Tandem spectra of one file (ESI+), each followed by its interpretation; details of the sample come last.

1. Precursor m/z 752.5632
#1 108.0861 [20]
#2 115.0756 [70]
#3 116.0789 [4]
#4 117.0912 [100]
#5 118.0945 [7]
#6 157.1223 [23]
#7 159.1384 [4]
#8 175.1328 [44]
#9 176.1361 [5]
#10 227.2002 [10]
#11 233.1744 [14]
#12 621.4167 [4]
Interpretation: Low-mass fragments fit 117.0912 C6H13O2+, 115.0756 C6H11O2+. Observed at 81.2 min.

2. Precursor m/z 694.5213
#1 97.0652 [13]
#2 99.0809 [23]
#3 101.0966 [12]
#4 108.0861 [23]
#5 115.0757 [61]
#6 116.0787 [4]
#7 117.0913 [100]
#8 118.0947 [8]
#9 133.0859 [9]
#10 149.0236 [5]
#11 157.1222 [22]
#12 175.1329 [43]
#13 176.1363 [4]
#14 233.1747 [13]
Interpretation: Low-mass fragments fit 117.0913 C6H13O2+, 115.0757 C6H11O2+, 101.0966 C6H13O+, 99.0809 C6H11O+, 97.0652 C6H9O+. Observed at 81.2 min.

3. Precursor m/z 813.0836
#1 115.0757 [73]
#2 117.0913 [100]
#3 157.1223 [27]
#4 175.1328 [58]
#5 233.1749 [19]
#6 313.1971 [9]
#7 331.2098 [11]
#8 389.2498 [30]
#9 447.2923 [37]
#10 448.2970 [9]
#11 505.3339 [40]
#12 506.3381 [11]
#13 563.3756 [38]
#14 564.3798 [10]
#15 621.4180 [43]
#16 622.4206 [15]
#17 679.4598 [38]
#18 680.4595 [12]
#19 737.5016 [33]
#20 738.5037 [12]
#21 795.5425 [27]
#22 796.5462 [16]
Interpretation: Low-mass fragments fit 117.0913 C6H13O2+, 115.0757 C6H11O2+. Observed at 81.2 min.

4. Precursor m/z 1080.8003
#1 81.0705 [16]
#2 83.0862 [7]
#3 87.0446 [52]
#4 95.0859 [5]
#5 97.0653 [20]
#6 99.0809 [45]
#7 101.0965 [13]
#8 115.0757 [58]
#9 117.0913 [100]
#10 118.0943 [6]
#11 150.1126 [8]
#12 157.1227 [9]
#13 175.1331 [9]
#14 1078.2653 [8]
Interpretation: Low-mass fragments fit 157.1227 C9H17O2+, 150.1126 C6H16NO3+, 117.0913 C6H13O2+, 115.0757 C6H11O2+, 101.0965 C6H13O+, 99.0809 C6H11O+, 97.0653 C6H9O+, 95.0859 C7H11+, 87.0446 C4H7O2+, 83.0862 C6H11+, 81.0705 C6H9+. Observed at 81.2 min.

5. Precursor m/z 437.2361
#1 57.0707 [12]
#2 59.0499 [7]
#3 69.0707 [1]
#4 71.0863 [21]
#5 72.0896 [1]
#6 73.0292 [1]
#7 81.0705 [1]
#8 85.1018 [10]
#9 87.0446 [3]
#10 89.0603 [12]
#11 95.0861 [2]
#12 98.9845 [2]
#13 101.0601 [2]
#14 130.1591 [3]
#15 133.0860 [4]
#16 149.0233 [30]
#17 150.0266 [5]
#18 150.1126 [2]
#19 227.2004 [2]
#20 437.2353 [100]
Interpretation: Low-mass fragments fit 150.1126 C6H16NO3+, 130.1591 C8H20N+, 101.0601 C5H9O2+, 89.0603 C4H9O2+, 87.0446 C4H7O2+, 85.1018 C6H13+, 71.0863 C5H11+, 59.0499 C3H7O+, 57.0707 C4H9+. Possible markers: 89.0603 (polyethylene glycol unit). Observed at 81.2 min.

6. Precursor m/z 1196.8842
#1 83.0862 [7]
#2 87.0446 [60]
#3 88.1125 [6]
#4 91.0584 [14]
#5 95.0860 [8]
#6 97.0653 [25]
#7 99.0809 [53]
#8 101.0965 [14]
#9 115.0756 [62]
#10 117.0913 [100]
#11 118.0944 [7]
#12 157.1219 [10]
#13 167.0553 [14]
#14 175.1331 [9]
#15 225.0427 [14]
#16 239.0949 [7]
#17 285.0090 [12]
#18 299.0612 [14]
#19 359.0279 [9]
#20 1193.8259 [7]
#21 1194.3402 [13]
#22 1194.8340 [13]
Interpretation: Low-mass fragments fit 117.0913 C6H13O2+, 115.0756 C6H11O2+, 101.0965 C6H13O+, 99.0809 C6H11O+, 97.0653 C6H9O+, 95.0860 C7H11+, 88.1125 C5H14N+, 87.0446 C4H7O2+, 83.0862 C6H11+. Observed at 81.3 min.

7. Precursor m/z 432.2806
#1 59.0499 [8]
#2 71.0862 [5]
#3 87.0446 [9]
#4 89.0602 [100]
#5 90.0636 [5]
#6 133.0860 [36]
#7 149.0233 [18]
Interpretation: Low-mass fragments fit 89.0602 C4H9O2+, 87.0446 C4H7O2+, 71.0862 C5H11+, 59.0499 C3H7O+. Possible markers: 89.0602 (polyethylene glycol unit). Observed at 81.3 min.

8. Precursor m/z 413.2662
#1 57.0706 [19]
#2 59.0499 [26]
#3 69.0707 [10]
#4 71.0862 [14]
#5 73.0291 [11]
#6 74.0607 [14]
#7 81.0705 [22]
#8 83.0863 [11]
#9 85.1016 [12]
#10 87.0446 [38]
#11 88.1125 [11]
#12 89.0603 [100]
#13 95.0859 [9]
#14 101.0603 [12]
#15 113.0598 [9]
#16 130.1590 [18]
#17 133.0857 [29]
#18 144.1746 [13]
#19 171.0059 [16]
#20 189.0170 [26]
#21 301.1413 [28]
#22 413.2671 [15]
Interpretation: Low-mass fragments fit 130.1590 C8H20N+, 101.0603 C5H9O2+, 95.0859 C7H11+, 89.0603 C4H9O2+, 88.1125 C5H14N+, 87.0446 C4H7O2+, 85.1016 C6H13+, 83.0863 C6H11+, 81.0705 C6H9+, 74.0607 C3H8NO+, 73.0291 C3H5O2+, 71.0862 C5H11+, 69.0707 C5H9+, 59.0499 C3H7O+, 57.0706 C4H9+. Possible markers: 89.0603 (polyethylene glycol unit). Observed at 81.3 min.

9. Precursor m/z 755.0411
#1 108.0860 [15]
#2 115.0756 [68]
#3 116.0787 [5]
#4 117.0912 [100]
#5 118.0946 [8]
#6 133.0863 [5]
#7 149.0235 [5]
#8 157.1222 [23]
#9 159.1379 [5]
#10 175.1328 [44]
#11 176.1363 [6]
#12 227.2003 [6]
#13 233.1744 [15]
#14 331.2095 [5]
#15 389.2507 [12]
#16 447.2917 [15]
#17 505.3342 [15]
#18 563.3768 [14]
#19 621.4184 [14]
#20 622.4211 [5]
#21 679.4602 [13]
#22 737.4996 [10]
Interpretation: Low-mass fragments fit 117.0912 C6H13O2+, 115.0756 C6H11O2+. Observed at 81.3 min.

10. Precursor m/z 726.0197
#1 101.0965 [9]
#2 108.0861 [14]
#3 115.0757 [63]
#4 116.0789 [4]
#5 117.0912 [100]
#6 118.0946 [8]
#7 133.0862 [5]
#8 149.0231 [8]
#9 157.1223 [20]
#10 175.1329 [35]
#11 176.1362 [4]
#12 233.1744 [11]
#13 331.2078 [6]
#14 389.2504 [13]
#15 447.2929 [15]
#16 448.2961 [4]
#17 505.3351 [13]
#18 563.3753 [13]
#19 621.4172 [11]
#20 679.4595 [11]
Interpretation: Low-mass fragments fit 117.0912 C6H13O2+, 115.0757 C6H11O2+, 101.0965 C6H13O+. Observed at 81.3 min.

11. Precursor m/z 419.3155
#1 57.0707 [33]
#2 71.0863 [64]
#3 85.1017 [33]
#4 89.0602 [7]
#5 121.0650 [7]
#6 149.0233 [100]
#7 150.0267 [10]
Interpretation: Low-mass fragments fit 121.0650 C8H9O+, 89.0602 C4H9O2+, 85.1017 C6H13+, 71.0863 C5H11+, 57.0707 C4H9+. Observed at 81.3 min.

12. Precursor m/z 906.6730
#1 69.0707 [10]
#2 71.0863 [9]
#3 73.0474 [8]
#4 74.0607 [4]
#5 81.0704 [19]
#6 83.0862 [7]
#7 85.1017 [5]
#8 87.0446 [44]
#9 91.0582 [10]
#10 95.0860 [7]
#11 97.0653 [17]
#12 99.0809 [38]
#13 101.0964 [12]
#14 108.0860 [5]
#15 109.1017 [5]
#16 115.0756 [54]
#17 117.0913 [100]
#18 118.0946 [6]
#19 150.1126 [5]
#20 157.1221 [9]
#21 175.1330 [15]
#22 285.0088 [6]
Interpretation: Low-mass fragments fit 150.1126 C6H16NO3+, 117.0913 C6H13O2+, 115.0756 C6H11O2+, 101.0964 C6H13O+, 99.0809 C6H11O+, 97.0653 C6H9O+, 95.0860 C7H11+, 87.0446 C4H7O2+, 83.0862 C6H11+, 81.0704 C6H9+, 71.0863 C5H11+, 69.0707 C5H9+. Observed at 81.3 min.

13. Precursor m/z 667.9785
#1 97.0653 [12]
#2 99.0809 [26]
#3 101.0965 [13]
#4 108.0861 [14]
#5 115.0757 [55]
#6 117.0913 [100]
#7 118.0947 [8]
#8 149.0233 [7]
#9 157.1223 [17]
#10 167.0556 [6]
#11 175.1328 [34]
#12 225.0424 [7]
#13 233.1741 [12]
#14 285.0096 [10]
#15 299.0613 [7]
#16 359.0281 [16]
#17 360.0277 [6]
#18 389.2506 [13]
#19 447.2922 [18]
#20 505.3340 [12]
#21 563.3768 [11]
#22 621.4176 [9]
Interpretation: Low-mass fragments fit 117.0913 C6H13O2+, 115.0757 C6H11O2+, 101.0965 C6H13O+, 99.0809 C6H11O+, 97.0653 C6H9O+. Observed at 81.4 min.

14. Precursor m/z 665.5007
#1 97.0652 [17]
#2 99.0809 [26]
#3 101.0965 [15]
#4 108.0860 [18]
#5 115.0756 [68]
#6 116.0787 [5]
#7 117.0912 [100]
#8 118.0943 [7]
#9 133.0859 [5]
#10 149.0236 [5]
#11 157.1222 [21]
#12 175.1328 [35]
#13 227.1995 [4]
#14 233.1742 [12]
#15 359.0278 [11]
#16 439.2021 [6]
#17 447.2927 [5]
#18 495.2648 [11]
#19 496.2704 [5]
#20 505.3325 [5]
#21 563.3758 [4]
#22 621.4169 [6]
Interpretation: Low-mass fragments fit 117.0912 C6H13O2+, 115.0756 C6H11O2+, 101.0965 C6H13O+, 99.0809 C6H11O+, 97.0652 C6H9O+. Observed at 81.4 min.

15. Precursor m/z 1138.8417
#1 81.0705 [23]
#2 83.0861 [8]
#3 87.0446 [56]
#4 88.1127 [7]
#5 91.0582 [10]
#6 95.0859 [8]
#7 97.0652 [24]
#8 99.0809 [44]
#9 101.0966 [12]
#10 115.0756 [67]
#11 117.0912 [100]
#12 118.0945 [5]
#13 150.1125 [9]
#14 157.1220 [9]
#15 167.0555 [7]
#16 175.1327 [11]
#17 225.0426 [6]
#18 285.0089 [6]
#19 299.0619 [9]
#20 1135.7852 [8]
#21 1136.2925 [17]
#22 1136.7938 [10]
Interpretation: Low-mass fragments fit 150.1125 C6H16NO3+, 117.0912 C6H13O2+, 115.0756 C6H11O2+, 101.0966 C6H13O+, 99.0809 C6H11O+, 97.0652 C6H9O+, 95.0859 C7H11+, 88.1127 C5H14N+, 87.0446 C4H7O2+, 83.0861 C6H11+, 81.0705 C6H9+. Observed at 81.4 min.

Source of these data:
Organism: Theonella swinhoei
Instrument: Q Exactive
Preparation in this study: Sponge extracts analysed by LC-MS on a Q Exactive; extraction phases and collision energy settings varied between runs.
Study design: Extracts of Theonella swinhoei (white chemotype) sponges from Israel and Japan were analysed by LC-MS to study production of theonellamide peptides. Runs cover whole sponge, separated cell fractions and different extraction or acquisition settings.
Study: Theonella swinhoei (white chemotype)
